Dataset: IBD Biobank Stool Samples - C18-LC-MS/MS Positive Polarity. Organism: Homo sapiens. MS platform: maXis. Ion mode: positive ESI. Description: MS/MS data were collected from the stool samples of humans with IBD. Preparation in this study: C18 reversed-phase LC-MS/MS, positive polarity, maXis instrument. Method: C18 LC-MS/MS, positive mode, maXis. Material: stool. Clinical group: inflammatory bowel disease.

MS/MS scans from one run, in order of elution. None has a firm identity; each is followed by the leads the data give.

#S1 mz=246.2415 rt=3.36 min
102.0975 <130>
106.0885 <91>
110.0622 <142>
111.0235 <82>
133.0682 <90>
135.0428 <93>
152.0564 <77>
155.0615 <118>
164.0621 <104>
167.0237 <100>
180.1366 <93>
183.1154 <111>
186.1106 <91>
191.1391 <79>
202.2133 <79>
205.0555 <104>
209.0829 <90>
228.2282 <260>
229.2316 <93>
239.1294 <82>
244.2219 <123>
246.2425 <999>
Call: Best ion formula, uncertain: C14H32NO2+.

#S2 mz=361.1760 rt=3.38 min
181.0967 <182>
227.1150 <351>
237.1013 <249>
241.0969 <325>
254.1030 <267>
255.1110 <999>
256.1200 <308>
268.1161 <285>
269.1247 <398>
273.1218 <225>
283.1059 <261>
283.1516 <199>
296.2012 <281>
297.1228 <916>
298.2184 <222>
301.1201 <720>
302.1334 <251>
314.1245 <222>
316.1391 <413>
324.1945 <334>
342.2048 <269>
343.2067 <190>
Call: Ion C19H25N2O5+, likely [M+H]+ of C19H24N2O5; structure open. A better scan would help confirm this.
Fragment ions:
  316.1391: C17H20N2O4+•
  314.1245: C17H18N2O4+•
  297.1228: C17H17N2O3+ (loss of C2H8O2)
  283.1516: C15H23O5+ (loss of C4H2N2)
  283.1059: C16H15N2O3+ (loss of C3H10O2)
  273.1218: C15H17N2O3+ (loss of C4H8O2)
  269.1247: C13H19NO5+•
  268.1161: C13H18NO5+ (loss of C6H7N)
  256.1200: C15H16N2O2+•
  255.1110: C15H15N2O2+
  254.1030: C15H14N2O2+•
  241.0969: C14H13N2O2+
  227.1150: C14H15N2O+
  181.0967: C9H13N2O2+

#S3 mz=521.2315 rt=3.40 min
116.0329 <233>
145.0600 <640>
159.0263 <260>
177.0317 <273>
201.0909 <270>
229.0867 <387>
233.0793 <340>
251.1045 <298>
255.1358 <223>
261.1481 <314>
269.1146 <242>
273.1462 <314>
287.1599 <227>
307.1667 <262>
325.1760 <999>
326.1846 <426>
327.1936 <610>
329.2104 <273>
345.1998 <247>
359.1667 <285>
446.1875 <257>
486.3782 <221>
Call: Mass differences fit C6H8O6 to 345.1998. Fragments with one fitting formula: 116.0329 C4H6NO3+. No confident formula. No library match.

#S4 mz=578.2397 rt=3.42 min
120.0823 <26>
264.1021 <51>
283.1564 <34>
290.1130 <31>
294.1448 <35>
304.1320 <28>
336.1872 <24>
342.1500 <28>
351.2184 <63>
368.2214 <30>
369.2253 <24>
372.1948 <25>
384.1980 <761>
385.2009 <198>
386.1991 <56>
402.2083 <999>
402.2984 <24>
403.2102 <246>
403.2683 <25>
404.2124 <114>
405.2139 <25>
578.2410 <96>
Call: Mass differences fit C6H8O6 to 402.2083. Ranked ion formulas (unconfirmed): C29H40NO9S+ (score 0.19, explains 100%). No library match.

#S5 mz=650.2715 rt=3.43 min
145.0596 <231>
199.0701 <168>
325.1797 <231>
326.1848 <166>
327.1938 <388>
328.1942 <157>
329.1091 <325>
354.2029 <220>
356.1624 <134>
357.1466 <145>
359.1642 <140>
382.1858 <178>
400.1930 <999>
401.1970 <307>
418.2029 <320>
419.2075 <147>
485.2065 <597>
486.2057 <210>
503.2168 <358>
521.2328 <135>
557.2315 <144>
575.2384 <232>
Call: Mass differences fit C2H5NO2 to 575.2384. Fragments with one fitting formula: 145.0596 C5H9N2O3+. No confident formula. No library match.

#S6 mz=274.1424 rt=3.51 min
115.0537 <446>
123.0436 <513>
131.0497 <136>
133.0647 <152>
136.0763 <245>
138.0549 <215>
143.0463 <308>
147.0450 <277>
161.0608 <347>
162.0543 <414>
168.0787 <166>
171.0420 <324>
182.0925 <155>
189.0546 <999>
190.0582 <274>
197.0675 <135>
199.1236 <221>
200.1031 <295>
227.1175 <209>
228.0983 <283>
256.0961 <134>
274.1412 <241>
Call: Ion C16H20NO3+, likely [M+H]+ of C16H19NO3; structure open.
Ranked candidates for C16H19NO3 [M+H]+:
  O=C(C=CC=Cc1ccc(O)c(O)c1)N1CCCCC1: 21%
  not listed: 79%
Fragment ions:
  274.1412: C16H20NO3+ precursor
  189.0546: C11H9O3+ (loss of C5H11N)
  182.0925: C10H14O3+•
  171.0420: C11H7O2+
  168.0787: C12H10N+
  162.0543: C9H8NO2+
  138.0549: C7H8NO2+
  133.0647: C9H9O+
  123.0436: C7H7O2+
  115.0537: C9H7+

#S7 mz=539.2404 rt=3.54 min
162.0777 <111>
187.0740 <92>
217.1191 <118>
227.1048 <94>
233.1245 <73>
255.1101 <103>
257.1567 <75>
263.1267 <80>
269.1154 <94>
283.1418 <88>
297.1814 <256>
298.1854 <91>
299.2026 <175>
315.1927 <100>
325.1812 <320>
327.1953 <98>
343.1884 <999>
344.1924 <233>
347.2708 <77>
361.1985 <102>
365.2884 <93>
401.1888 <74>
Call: Best ion formula, uncertain: C26H39N2O8S+. A better scan would help confirm this.
Fragment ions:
  325.1812: C18H29O3S+
  315.1927: C20H27O3+
  299.2026: C17H31O2S+
  283.1418: C17H19N2O2+
  263.1267: C15H19O4+
  257.1567: C14H25O2S+
  255.1101: C15H15N2O2+
  187.0740: C12H11O2+
  162.0777: C9H10N2O+•

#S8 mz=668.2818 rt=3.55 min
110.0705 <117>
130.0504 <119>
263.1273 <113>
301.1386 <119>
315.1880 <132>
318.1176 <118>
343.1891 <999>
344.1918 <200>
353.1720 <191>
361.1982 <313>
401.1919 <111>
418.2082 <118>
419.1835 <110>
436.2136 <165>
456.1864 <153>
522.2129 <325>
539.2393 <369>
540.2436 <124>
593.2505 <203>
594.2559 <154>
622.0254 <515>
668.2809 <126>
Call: Mass differences fit C2H5NO2 to 593.2505, C5H7NO3 to 539.2393. No confident formula. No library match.
